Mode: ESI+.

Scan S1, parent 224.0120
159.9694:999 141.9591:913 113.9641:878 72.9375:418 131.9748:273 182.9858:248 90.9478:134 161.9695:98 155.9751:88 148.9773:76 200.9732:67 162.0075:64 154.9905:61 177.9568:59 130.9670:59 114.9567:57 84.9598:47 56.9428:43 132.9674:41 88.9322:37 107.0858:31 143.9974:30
Reads as inorganic or metal-containing ion. RT 211 s.

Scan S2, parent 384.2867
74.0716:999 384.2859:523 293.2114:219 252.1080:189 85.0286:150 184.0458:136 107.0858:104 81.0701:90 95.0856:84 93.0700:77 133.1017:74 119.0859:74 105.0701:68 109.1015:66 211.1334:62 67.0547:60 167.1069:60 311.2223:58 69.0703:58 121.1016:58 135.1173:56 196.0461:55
By mass alone: 135.1173 C10H15+, 133.1017 C10H13+, 121.1016 C9H13+, 119.0859 C9H11+, 109.1015 C8H13+, 107.0858 C8H11+, 105.0701 C8H9+, 95.0856 C7H11+, 93.0700 C7H9+, 85.0286 C4H5O2+, 81.0701 C6H9+, 74.0716 C2H8N3+, 69.0703 C5H9+, 67.0547 C5H7+. Tentative formulas, best first: C20H38N3O4+ (score 0.19, explains 88%). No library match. RT 217 s.

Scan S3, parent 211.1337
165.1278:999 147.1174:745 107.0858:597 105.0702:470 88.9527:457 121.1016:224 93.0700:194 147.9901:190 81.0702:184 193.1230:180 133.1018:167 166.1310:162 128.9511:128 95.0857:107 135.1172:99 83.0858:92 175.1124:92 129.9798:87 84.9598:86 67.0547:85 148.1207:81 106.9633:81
C12H19O3+; most likely C12H18O3 as [M+H]+. No structure assigned. RT 218 s.
Fragment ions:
  193.1230 = C12H17O2+
  175.1124 = C12H15O+
  165.1278 = C11H17O+
  147.1174 = C11H15+
  135.1172 = C10H15+
  133.1018 = C10H13+
  121.1016 = C9H13+
  107.0858 = C8H11+
  105.0702 = C8H9+
  95.0857 = C7H11+
  93.0700 = C7H9+
  83.0858 = C6H11+
  81.0702 = C6H9+
  67.0547 = C5H7+

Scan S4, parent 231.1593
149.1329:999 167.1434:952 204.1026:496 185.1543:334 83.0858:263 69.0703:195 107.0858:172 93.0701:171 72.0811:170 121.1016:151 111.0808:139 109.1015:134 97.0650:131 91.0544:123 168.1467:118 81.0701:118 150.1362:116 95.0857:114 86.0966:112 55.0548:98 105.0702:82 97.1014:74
Mass differences fit CH2O2 to 185.1543, CH2O2 + H2O to 167.1434. By mass alone: 167.1434 C11H19O+, 111.0808 C7H11O+, 109.1015 C8H13+, 97.1014 C7H13+, 97.0650 C6H9O+, 95.0857 C7H11+, 86.0966 C5H12N+, 83.0858 C6H11+, 81.0701 C6H9+, 72.0811 C4H10N+, 69.0703 C5H9+, 55.0548 C4H7+. Formula: undetermined. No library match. RT 229 s.

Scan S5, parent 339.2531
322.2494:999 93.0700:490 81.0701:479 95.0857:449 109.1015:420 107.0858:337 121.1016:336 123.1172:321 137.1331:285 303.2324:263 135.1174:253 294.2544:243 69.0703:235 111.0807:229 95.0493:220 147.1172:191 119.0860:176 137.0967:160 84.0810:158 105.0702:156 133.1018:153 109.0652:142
Mass differences fit 2 H2O to 303.2324. By mass alone: 147.1172 C11H15+, 137.1331 C10H17+, 137.0967 C9H13O+, 135.1174 C10H15+, 133.1018 C10H13+, 123.1172 C9H15+, 121.1016 C9H13+, 119.0860 C9H11+, 111.0807 C7H11O+, 109.1015 C8H13+, 109.0652 C7H9O+, 107.0858 C8H11+, 105.0702 C8H9+, 95.0857 C7H11+, 95.0493 C6H7O+, 93.0700 C7H9+, 84.0810 C5H10N+, 81.0701 C6H9+, 69.0703 C5H9+. Often a marker: 84.0810 (lysine or pipecolate immonium); isomers are possible. Formula: undetermined. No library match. RT 235 s.

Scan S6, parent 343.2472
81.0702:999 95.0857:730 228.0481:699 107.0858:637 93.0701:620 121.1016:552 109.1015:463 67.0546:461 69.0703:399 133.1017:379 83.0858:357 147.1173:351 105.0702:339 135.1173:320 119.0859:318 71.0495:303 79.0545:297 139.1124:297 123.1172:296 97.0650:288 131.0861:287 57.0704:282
C19H35O5+; most likely C19H34O5 as [M+H]+. No structure assigned. RT 243 s.
Fragment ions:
  147.1173 = C11H15+
  139.1124 = C9H15O+
  135.1173 = C10H15+
  133.1017 = C10H13+
  131.0861 = C10H11+
  123.1172 = C9H15+
  121.1016 = C9H13+
  119.0859 = C9H11+
  109.1015 = C8H13+
  107.0858 = C8H11+
  105.0702 = C8H9+
  97.0650 = C6H9O+
  95.0857 = C7H11+
  93.0701 = C7H9+
  83.0858 = C6H11+
  81.0702 = C6H9+
  79.0545 = C6H7+
  71.0495 = C4H7O+
  69.0703 = C5H9+
  67.0546 = C5H7+
  57.0704 = C4H9+

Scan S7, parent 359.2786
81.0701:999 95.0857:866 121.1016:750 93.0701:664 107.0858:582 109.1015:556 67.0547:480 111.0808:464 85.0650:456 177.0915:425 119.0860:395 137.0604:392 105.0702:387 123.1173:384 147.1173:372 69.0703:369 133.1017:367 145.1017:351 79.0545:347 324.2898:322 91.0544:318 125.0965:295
By mass alone: 147.1173 C11H15+, 145.1017 C11H13+, 137.0604 C8H9O2+, 133.1017 C10H13+, 125.0965 C8H13O+, 123.1173 C9H15+, 121.1016 C9H13+, 119.0860 C9H11+, 111.0808 C7H11O+, 109.1015 C8H13+, 107.0858 C8H11+, 105.0702 C8H9+, 95.0857 C7H11+, 93.0701 C7H9+, 91.0544 C7H7+, 85.0650 C5H9O+, 81.0701 C6H9+, 79.0545 C6H7+, 69.0703 C5H9+, 67.0547 C5H7+. Often a marker: 91.0544 (benzyl or tropylium); isomers are possible. Formula: undetermined. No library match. RT 245 s.

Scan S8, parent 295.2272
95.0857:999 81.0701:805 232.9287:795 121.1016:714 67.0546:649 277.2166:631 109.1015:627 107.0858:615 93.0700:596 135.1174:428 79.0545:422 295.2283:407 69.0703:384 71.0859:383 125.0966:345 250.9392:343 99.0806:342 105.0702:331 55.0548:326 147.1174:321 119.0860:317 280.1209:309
C18H31O3+; most likely C18H30O3 as [M+H]+. No structure assigned. RT 246 s.
Fragment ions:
  295.2283 = C18H31O3+ (precursor)
  277.2166 = C18H29O2+
  147.1174 = C11H15+
  135.1174 = C10H15+
  125.0966 = C8H13O+
  121.1016 = C9H13+
  119.0860 = C9H11+
  109.1015 = C8H13+
  107.0858 = C8H11+
  105.0702 = C8H9+
  99.0806 = C6H11O+
  95.0857 = C7H11+
  93.0700 = C7H9+
  81.0701 = C6H9+
  79.0545 = C6H7+
  71.0859 = C5H11+
  69.0703 = C5H9+
  67.0546 = C5H7+
  55.0548 = C4H7+

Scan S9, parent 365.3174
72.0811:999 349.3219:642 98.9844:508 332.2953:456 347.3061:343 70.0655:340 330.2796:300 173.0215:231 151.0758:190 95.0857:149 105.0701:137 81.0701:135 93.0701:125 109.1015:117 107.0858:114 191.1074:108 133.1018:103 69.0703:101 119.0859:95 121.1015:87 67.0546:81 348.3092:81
A weak lead: FA 18:3;O amide of putrescine, C22H40N2O2, [M+H]+. RT 248 s.
Fragment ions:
  347.3061 = C22H39N2O+
  330.2796 = C22H36NO+
  191.1074 = C12H15O2+
  151.0758 = C9H11O2+
  133.1018 = C10H13+
  121.1015 = C9H13+
  119.0859 = C9H11+
  109.1015 = C8H13+
  107.0858 = C8H11+
  105.0701 = C8H9+
  95.0857 = C7H11+
  93.0701 = C7H9+
  81.0701 = C6H9+
  72.0811 = C4H10N+
  70.0655 = C4H8N+
  69.0703 = C5H9+
  67.0546 = C5H7+

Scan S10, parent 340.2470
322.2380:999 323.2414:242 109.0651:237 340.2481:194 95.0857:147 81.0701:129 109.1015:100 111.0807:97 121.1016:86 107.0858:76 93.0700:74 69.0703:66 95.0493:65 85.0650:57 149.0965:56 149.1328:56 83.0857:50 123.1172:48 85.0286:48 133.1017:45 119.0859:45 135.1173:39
C19H34NO4+; most likely C19H33NO4 as [M+H]+. No structure assigned. RT 248 s.
Fragment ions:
  340.2481 = C19H34NO4+ (precursor)
  322.2380 = C19H32NO3+
  149.1328 = C11H17+
  149.0965 = C10H13O+
  133.1017 = C10H13+
  123.1172 = C9H15+
  121.1016 = C9H13+
  119.0859 = C9H11+
  111.0807 = C7H11O+
  109.1015 = C8H13+
  109.0651 = C7H9O+
  107.0858 = C8H11+
  95.0857 = C7H11+
  95.0493 = C6H7O+
  93.0700 = C7H9+
  85.0650 = C5H9O+
  85.0286 = C4H5O2+
  83.0857 = C6H11+
  81.0701 = C6H9+
  69.0703 = C5H9+

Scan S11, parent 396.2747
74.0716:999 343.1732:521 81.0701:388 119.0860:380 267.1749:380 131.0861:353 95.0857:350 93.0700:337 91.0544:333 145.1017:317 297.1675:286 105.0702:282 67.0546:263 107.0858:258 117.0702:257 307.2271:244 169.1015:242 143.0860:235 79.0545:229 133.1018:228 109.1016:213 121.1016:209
C22H38NO5+; most likely C22H34O5 as [M+NH4]+. No structure assigned. RT 251 s.
Fragment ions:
  307.2271 = C19H31O3+
  267.1749 = C19H23O+
  169.1015 = C13H13+
  145.1017 = C11H13+
  143.0860 = C11H11+
  133.1018 = C10H13+
  131.0861 = C10H11+
  121.1016 = C9H13+
  119.0860 = C9H11+
  117.0702 = C9H9+
  109.1016 = C8H13+
  107.0858 = C8H11+
  105.0702 = C8H9+
  95.0857 = C7H11+
  93.0700 = C7H9+
  91.0544 = C7H7+
  81.0701 = C6H9+
  79.0545 = C6H7+
  67.0546 = C5H7+

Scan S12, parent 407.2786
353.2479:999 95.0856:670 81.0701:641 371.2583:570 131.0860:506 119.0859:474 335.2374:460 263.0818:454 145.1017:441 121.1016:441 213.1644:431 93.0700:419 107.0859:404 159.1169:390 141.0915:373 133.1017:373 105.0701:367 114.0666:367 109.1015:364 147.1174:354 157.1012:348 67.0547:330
Mass differences fit 2 H2O to 371.2583, 3 H2O to 353.2479. By mass alone: 159.1169 C12H15+, 157.1012 C12H13+, 147.1174 C11H15+, 145.1017 C11H13+, 141.0915 C8H13O2+, 133.1017 C10H13+, 131.0860 C10H11+, 121.1016 C9H13+, 119.0859 C9H11+, 114.0666 C4H8N3O+, 109.1015 C8H13+, 107.0859 C8H11+, 105.0701 C8H9+, 95.0856 C7H11+, 93.0700 C7H9+, 81.0701 C6H9+, 67.0547 C5H7+. Formula: undetermined. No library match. RT 251 s.

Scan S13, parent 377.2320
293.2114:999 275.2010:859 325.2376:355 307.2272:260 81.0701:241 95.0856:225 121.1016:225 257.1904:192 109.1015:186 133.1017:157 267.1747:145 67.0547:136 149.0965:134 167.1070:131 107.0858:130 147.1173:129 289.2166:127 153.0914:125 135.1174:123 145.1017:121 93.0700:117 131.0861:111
Ion formula probably C22H33O5+. RT 254 s.
Fragment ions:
  307.2272 = C19H31O3+
  293.2114 = C18H29O3+
  289.2166 = C19H29O2+
  275.2010 = C18H27O2+
  267.1747 = C19H23O+
  257.1904 = C18H25O+
  167.1070 = C10H15O2+
  153.0914 = C9H13O2+
  149.0965 = C10H13O+
  147.1173 = C11H15+
  145.1017 = C11H13+
  135.1174 = C10H15+
  133.1017 = C10H13+
  131.0861 = C10H11+
  121.1016 = C9H13+
  109.1015 = C8H13+
  107.0858 = C8H11+
  95.0856 = C7H11+
  93.0700 = C7H9+
  81.0701 = C6H9+
  67.0547 = C5H7+

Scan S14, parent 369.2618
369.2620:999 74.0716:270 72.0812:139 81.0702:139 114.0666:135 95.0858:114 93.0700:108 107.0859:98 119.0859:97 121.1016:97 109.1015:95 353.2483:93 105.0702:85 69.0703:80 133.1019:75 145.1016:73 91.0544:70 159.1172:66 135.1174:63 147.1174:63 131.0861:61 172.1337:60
C19H38NaO5+; most likely C19H38O5 as [M+Na]+. No structure assigned. This ion alone may not settle the call. RT 255 s.
Fragment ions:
  369.2620 = C19H38NaO5+ (precursor)
  159.1172 = C12H15+
  147.1174 = C11H15+
  145.1016 = C11H13+
  135.1174 = C10H15+
  133.1019 = C10H13+
  131.0861 = C10H11+
  121.1016 = C9H13+
  119.0859 = C9H11+
  109.1015 = C8H13+
  107.0859 = C8H11+
  105.0702 = C8H9+
  95.0858 = C7H11+
  93.0700 = C7H9+
  91.0544 = C7H7+
  81.0702 = C6H9+
  69.0703 = C5H9+

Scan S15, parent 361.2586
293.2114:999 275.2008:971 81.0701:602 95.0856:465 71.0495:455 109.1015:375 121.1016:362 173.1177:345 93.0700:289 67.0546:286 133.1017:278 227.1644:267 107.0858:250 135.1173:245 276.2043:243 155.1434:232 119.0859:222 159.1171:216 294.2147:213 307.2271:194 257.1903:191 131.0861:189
A weak lead: FA 18:1;O4 methyl ester, C19H36O6, [M+H]+. RT 257 s.
Fragment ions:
  307.2271 = C19H31O3+
  293.2114 = C18H29O3+
  275.2008 = C18H27O2+
  257.1903 = C18H25O+
  227.1644 = C13H23O3+
  173.1177 = C9H17O3+
  159.1171 = C12H15+
  155.1434 = C10H19O+
  135.1173 = C10H15+
  133.1017 = C10H13+
  131.0861 = C10H11+
  121.1016 = C9H13+
  119.0859 = C9H11+
  109.1015 = C8H13+
  107.0858 = C8H11+
  95.0856 = C7H11+
  93.0700 = C7H9+
  81.0701 = C6H9+
  71.0495 = C4H7O+
  67.0546 = C5H7+

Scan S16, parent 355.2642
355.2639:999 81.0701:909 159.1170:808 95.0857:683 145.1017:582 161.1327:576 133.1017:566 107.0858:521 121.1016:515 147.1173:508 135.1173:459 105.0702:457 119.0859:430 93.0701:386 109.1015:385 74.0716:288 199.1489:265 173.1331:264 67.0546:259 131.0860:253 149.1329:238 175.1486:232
By mass alone: 173.1331 C13H17+, 161.1327 C12H17+, 159.1170 C12H15+, 149.1329 C11H17+, 147.1173 C11H15+, 145.1017 C11H13+, 135.1173 C10H15+, 133.1017 C10H13+, 131.0860 C10H11+, 121.1016 C9H13+, 119.0859 C9H11+, 109.1015 C8H13+, 107.0858 C8H11+, 105.0702 C8H9+, 95.0857 C7H11+, 93.0701 C7H9+, 81.0701 C6H9+, 74.0716 C2H8N3+, 67.0546 C5H7+. Formula: undetermined. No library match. RT 258 s.

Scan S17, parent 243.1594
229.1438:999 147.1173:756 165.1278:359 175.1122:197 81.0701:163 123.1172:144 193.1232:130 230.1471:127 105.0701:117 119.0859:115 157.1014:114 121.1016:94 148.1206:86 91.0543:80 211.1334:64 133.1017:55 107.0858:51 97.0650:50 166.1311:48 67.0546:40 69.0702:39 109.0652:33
A weak lead: FA 12:2;O2 methyl ester, C13H22O4, [M+H]+. RT 261 s.
Fragment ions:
  229.1438 = C12H21O4+
  211.1334 = C12H19O3+
  193.1232 = C12H17O2+
  175.1122 = C12H15O+
  165.1278 = C11H17O+
  157.1014 = C12H13+
  147.1173 = C11H15+
  133.1017 = C10H13+
  123.1172 = C9H15+
  121.1016 = C9H13+
  119.0859 = C9H11+
  107.0858 = C8H11+
  105.0701 = C8H9+
  97.0650 = C6H9O+
  91.0543 = C7H7+
  81.0701 = C6H9+
  67.0546 = C5H7+

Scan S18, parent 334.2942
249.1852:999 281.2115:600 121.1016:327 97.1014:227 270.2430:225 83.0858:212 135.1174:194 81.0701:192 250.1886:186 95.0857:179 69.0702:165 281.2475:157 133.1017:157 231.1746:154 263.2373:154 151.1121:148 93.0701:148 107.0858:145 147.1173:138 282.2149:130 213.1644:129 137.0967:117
The ion is C18H40NO4+. RT 268 s.
Fragment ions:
  281.2475 = C18H33O2+
  270.2430 = C16H32NO2+
  263.2373 = C18H31O+
  151.1121 = C10H15O+
  147.1173 = C11H15+
  137.0967 = C9H13O+
  135.1174 = C10H15+
  133.1017 = C10H13+
  121.1016 = C9H13+
  107.0858 = C8H11+
  97.1014 = C7H13+
  95.0857 = C7H11+
  93.0701 = C7H9+
  83.0858 = C6H11+
  81.0701 = C6H9+
  69.0702 = C5H9+

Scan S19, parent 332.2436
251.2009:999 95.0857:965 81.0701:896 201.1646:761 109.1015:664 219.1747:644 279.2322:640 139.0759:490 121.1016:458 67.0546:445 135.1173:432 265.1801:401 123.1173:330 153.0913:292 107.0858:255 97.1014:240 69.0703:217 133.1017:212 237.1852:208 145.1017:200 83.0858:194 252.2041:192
Tentatively 6-oxoheptadecanedioic acid, O=C(O)CCCCCCCCCCC(=O)CCCCC(=O)O or a related isomer (C17H30O5, [M+NH4]+). RT 282 s.
Fragment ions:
  265.1801 = C16H25O3+
  251.2009 = C16H27O2+
  237.1852 = C15H25O2+
  219.1747 = C15H23O+
  201.1646 = C15H21+
  153.0913 = C9H13O2+
  145.1017 = C11H13+
  139.0759 = C8H11O2+
  135.1173 = C10H15+
  133.1017 = C10H13+
  123.1173 = C9H15+
  121.1016 = C9H13+
  109.1015 = C8H13+
  107.0858 = C8H11+
  97.1014 = C7H13+
  95.0857 = C7H11+
  83.0858 = C6H11+
  81.0701 = C6H9+
  69.0703 = C5H9+
  67.0546 = C5H7+

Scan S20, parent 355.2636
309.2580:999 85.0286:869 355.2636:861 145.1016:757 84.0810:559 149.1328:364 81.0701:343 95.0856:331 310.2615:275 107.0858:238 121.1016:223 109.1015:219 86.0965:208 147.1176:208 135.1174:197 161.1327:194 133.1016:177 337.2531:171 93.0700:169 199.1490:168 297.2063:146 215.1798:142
Mass differences fit H2O to 337.2531, CH2O2 to 309.2580. By mass alone: 161.1327 C12H17+, 149.1328 C11H17+, 147.1176 C11H15+, 145.1016 C11H13+, 135.1174 C10H15+, 133.1016 C10H13+, 121.1016 C9H13+, 109.1015 C8H13+, 107.0858 C8H11+, 95.0856 C7H11+, 93.0700 C7H9+, 86.0965 C5H12N+, 85.0286 C4H5O2+, 84.0810 C5H10N+, 81.0701 C6H9+. Often a marker: 86.0965 (leucine or isoleucine immonium), 84.0810 (lysine or pipecolate immonium); isomers are possible. Formula: undetermined. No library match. RT 284 s.

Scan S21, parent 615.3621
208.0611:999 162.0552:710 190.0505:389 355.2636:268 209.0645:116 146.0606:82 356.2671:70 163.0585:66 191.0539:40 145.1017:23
Ion formula probably C34H51N2O8+. RT 290 s.
Fragment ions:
  355.2636 = C24H35O2+
  208.0611 = C10H10NO4+
  190.0505 = C10H8NO3+
  162.0552 = C9H8NO2+
  146.0606 = C9H8NO+

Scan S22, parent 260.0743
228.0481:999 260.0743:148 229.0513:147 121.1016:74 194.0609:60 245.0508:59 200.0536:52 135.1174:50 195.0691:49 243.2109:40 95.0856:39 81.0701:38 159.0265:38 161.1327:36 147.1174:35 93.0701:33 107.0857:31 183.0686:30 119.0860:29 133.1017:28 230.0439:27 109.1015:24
C14H14NO2S+; most likely C14H13NO2S as [M+H]+. No structure assigned. RT 294 s.
Fragment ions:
  260.0743 = C14H14NO2S+ (precursor)
  228.0481 = C13H10NOS+
  200.0536 = C12H10NS+
  194.0609 = C13H8NO+

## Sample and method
Sample origin: Mus musculus
Acquired on: Q-Exactive
Sample: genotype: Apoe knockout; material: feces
Project: ApoEKO IHC mousegut
